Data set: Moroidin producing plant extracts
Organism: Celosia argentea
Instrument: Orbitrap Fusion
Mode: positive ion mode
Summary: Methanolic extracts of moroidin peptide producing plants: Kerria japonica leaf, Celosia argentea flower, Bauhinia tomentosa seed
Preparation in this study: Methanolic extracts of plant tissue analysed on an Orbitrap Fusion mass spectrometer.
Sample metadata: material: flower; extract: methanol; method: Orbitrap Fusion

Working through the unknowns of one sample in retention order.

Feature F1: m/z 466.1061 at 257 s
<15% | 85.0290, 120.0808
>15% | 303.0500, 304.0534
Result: Precursor loses C6H10O5 to 304.0534. Small ions: 120.0808 C8H10N+, 85.0290 C4H5O2+. Ranked ion formulas (unconfirmed): C17H21N3NaO11+ (87% of fragment height). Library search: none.

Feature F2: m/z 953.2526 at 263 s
<15% | 128.9214, 138.9755, 177.2093, 199.8680, 218.8055, 235.0824 [C9H15O7+], 391.1057, 475.1415 [C18H28NaO13+], 493.1508 [C27H25O9+], 557.1894, 577.1656, 619.1776 [C31H32NaO12+], 645.1438, 746.9334, 751.9683, 809.2070
>15% | 329.0845 [C12H18NaO9+], 331.0995 [C12H20NaO9+], 575.1969, 637.1956 [C24H38NaO18+], 953.2516 [C40H50NaO25+ (precursor)]
Result: Best ion formula, uncertain: C40H50NaO25+. Estimated probability 0.61.

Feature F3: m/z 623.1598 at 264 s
<15% | 85.0290 [C4H5O2+], 97.0289 [C5H5O2+], 103.0394 [C4H7O3+], 109.0285 [C6H5O2+], 145.0495 [C6H9O4+]
>15% | 127.0391 [C6H7O3+], 315.0862 [C17H15O6+], 317.0656 [C16H13O7+]
Result: Tentatively COc1cc(-c2oc3cc(O)cc(O)c3c(=O)c2OC2OC(COC(=O)CC(C)(O)CC(=O)O)C(O)C(O)C2O)ccc1O or a related isomer (C28H30O16, [M+H]+). Estimated probability 0.52.

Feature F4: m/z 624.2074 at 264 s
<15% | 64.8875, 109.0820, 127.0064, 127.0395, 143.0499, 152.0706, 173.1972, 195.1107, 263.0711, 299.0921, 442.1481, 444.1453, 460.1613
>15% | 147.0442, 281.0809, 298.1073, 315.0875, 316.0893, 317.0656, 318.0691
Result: Precursor loses C6H12O6 to 444.1453. Small ions: 152.0706 C8H10NO2+, 127.0395 C6H7O3+. Formula: undetermined. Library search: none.

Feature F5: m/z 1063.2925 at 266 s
<15% | 85.0291 [C4H5O2+], 97.0288 [C5H5O2+], 103.0394 [C4H7O3+], 127.0391 [C6H7O3+], 145.0493 [C6H9O4+], 245.0816 [C14H13O4+], 329.0659 [C17H13O7+], 449.1055
>15% | 167.0340 [C8H7O4+], 177.0546 [C10H9O3+], 287.0549 [C15H11O6+], 291.0859 [C15H15O6+]
Result: Best ion formula, uncertain: C48H55O27+. Estimated probability 0.77.

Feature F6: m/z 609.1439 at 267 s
<15% | 85.0290 [C4H5O2+], 103.0394 [C4H7O3+], 138.1715, 145.0496 [C6H9O4+], 187.0603 [C8H11O5+], 315.0904, 339.1607, 339.2113, 339.2564, 592.9343
>15% | 127.0390 [C6H7O3+], 301.0713 [C16H13O6+], 303.0500 [C15H11O7+]
Result: Tentatively CC(O)(CC(=O)O)CC(=O)OCC1OC(Oc2c(-c3ccc(O)c(O)c3)oc3cc(O)cc(O)c3c2=O)C(O)C(O)C1O or a related isomer (C27H28O16, [M+H]+). Estimated probability 0.52.
Chance of each structure for C27H28O16 [M+H]+: 0.34 CC(O)(CC(=O)O)CC(=O)OCC1OC(Oc2c(-c3ccc(O)c(O)c3)oc3cc(O)cc(O)c3c2=O)C(O)C(O)C1O; 0.66 not listed

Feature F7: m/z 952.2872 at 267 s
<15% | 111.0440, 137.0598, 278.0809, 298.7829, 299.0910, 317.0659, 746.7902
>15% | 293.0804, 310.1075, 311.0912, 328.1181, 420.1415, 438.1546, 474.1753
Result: Small ions: 137.0598 C8H9O2+, 111.0440 C6H7O2+. Formula: undetermined. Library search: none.

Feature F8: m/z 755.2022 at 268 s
<15% | 57.9260, 75.0023, 81.0347, 85.0289 [C4H5O2+], 97.0289 [C5H5O2+], 103.0393 [C4H7O3+], 129.0547 [C6H9O3+], 145.0495 [C6H9O4+], 227.9094, 266.1439, 339.1221 [C20H19O5+], 339.1584 [C21H23O4+], 339.2027, 345.0565, 359.2324, 360.7120, 537.3979, 671.2095, 745.6097
>15% | 127.0394 [C6H7O3+], 287.0548 [C15H11O6+], 303.0498 [C15H11O7+], 315.0850
Result: Tentatively CC(O)(CC(=O)O)CC(=O)OCC1OC(Oc2c(-c3ccc(O)cc3)oc3cc(OC4OC(CO)C(O)C(O)C4O)cc(O)c3c2=O)C(O)C(O)C1O or a related isomer (C33H38O20, [M+H]+). Estimated probability 0.68.

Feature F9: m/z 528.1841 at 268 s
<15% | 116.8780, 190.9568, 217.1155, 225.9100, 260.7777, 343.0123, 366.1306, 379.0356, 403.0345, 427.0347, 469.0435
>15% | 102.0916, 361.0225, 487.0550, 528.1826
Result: Precursor loses C6H10O5 to 366.1306. Small ions: 102.0916 C5H12NO+. Formula: undetermined. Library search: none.

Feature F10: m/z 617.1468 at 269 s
<15% | 185.0422 [C6H10NaO5+], 309.0373 [C15H10NaO6+]
>15% | 331.0998 [C12H20NaO9+], 617.1475 [C27H30NaO15+ (precursor)]
Result: Likely kaempferol-3-O-rutinoside, CC1OC(OCC2OC(Oc3c(-c4ccc(O)cc4)oc4cc(O)cc(O)c4c3=O)C(O)C(O)C2O)C(O)C(O)C1O or a close isomer (C27H30O15, [M+Na]+). Likely class: Flavonoids. Estimated probability 0.83.
Chance of each structure for C27H30O15 [M+Na]+: 0.83 kaempferol-3-O-rutinoside, CC1OC(OCC2OC(Oc3c(-c4ccc(O)cc4)oc4cc(O)cc(O)c4c3=O)C(O)C(O)C2O)C(O)C(O)C1O; 0.17 not listed

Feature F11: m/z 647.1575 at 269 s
<15% | 185.0422 [C6H10NaO5+], 338.0392, 339.0477 [C16H12NaO7+], 501.0997 [C22H22NaO12+]
>15% | 331.0999 [C12H20NaO9+], 647.1582 [C28H32NaO16+ (precursor)]
Result: Likely isorhamnetin-3-O-rutinoside, COc1cc(-c2oc3cc(O)cc(O)c3c(=O)c2OC2OC(COC3OC(C)C(O)C(O)C3O)C(O)C(O)C2O)ccc1O or a close isomer (C28H32O16, [M+Na]+). Estimated probability 0.88.

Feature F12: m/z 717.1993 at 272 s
<15% | 67.0482, 67.9170, 259.2679, 278.0497, 325.8207, 339.1342, 339.1703, 339.2167 [C19H31O5+], 520.9617, 546.0706
>15% | 555.1479 [C26H28NaO12+], 717.1981 [C32H38NaO17+ (precursor)]
Result: Best ion formula, uncertain: C32H38NaO17+. Estimated probability 0.75.

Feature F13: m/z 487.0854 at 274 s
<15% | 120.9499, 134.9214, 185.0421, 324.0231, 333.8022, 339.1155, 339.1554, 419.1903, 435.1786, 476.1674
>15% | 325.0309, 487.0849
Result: The ion is C21H20NaO12+.

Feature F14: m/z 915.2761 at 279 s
<15% | 71.0497 [C4H7O+], 85.0290 [C4H5O2+], 103.0392 [C4H7O3+], 127.0390 [C6H7O3+], 145.0498 [C6H9O4+], 745.5234, 745.6473
>15% | 317.0656 [C16H13O7+]
Result: C40H51O24+; most likely C40H50O24 as [M+H]+. No structure assigned. Estimated probability 0.79.

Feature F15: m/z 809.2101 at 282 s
<15% | 331.1012 [C12H20NaO9+]
>15% | 493.1532 [C18H30NaO14+], 809.2117 [C34H42NaO21+ (precursor)]
Result: C34H42NaO21+; most likely C34H42O21 as [M+Na]+. No structure assigned. Estimated probability 0.74.
Chance of each structure for C34H42O21 [M+Na]+: 0.08 COc1cc(-c2oc3cc(OC4OC(COC5OC(C)C(O)C(O)C5O)C(O)C(O)C4O)cc(O)c3c(=O)c2OC2OC(CO)C(O)C(O)C2O)ccc1O; 0.08 COc1cc(-c2oc3cc(O)cc(O)c3c(=O)c2OC2OC(COC3OC(C)C(O)C(OC4OC(CO)C(O)C(O)C4O)C3O)C(O)C(O)C2O)ccc1O; 0.07 Isorhamnetin 3-(4Rha-galactosylrobinobioside), COc1cc(-c2oc3cc(O)cc(O)c3c(=O)c2OC2OC(COC3OC(C)C(OC4OC(CO)C(O)C(O)C4O)C(O)C3O)C(O)C(O)C2O)ccc1O; 0.04 COc1cc(-c2oc3cc(O)cc(O)c3c(=O)c2OC2OC(CO)C(OC3OC(C)C(OC4OC(CO)C(O)C(O)C4O)C(O)C3O)C(O)C2O)ccc1O (in silico); 0.73 not listed

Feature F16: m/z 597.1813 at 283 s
<15% | 245.0809 [C14H13O4+], 289.0921 [C12H17O8+]
>15% | 97.0289 [C5H5O2+], 127.0392 [C6H7O3+], 167.0340 [C8H7O4+], 177.0547 [C10H9O3+], 291.0864 [C15H15O6+]
Result: Tentatively COc1cc(C=CC(=O)OCC2(O)COC(OCC3OC(Oc4c(C)occc4=O)C(O)C(O)C3O)C2O)ccc1O or a related isomer (C27H32O15, [M+H]+). Estimated probability 0.52.
Chance of each structure for C27H32O15 [M+H]+: 0.39 COc1cc(C=CC(=O)OCC2(O)COC(OCC3OC(Oc4c(C)occc4=O)C(O)C(O)C3O)C2O)ccc1O; 0.61 not listed

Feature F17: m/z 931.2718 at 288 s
<15% | 85.0289 [C4H5O2+], 103.0389 [C4H7O3+], 127.0389 [C6H7O3+], 145.0495 [C6H9O4+], 339.1271, 339.1632, 356.7605, 359.0751, 522.2888, 528.9503, 546.1914, 695.5391, 745.4854
>15% | 317.0656 [C16H13O7+]
Result: C40H51O25+; most likely C40H50O25 as [M+H]+. No structure assigned. Estimated probability 0.89.

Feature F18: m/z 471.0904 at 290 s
<15% | 141.0641, 147.0441 [C9H7O2+], 185.0418 [C6H10NaO5+], 212.8212, 308.0307
>15% | 309.0368 [C15H10NaO6+], 471.0898 [C21H20NaO11+ (precursor)]
Result: Likely Kaempferol-3-O-glucoside, O=c1c(OC2OC(CO)C(O)C(O)C2O)c(-c2ccc(O)cc2)oc2cc(O)cc(O)c12 or a close isomer (C21H20O11, [M+Na]+). Estimated probability 0.80.
Chance of each structure for C21H20O11 [M+Na]+: 0.80 Kaempferol-3-O-glucoside, O=c1c(OC2OC(CO)C(O)C(O)C2O)c(-c2ccc(O)cc2)oc2cc(O)cc(O)c12; 0.04 kaempferol 3-O-glucofuranoside, O=c1c(OC2OC(C(O)CO)C(O)C2O)c(-c2ccc(O)cc2)oc2cc(O)cc(O)c12; 0.16 not listed

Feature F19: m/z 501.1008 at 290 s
<15% | 177.0542 [C10H9O3+], 185.0421 [C6H10NaO5+], 338.0395 [C16H11NaO7+•], 339.1097, 339.1446, 339.1835, 339.2343
>15% | 339.0475 [C16H12NaO7+], 501.1004 [C22H22NaO12+ (precursor)]
Result: Tentatively Isorhamnetin-3-O-glucoside, COc1cc(-c2oc3cc(O)cc(O)c3c(=O)c2OC2OC(CO)C(O)C(O)C2O)ccc1O or a related isomer (C22H22O12, [M+Na]+). Estimated probability 0.63.
Chance of each structure for C22H22O12 [M+Na]+: 0.63 Isorhamnetin-3-O-glucoside, COc1cc(-c2oc3cc(O)cc(O)c3c(=O)c2OC2OC(CO)C(O)C(O)C2O)ccc1O; 0.20 Rhamnetin 3-galactoside, COc1cc(O)c2c(=O)c(OC3OC(CO)C(O)C(O)C3O)c(-c3ccc(O)c(O)c3)oc2c1; 0.17 not listed
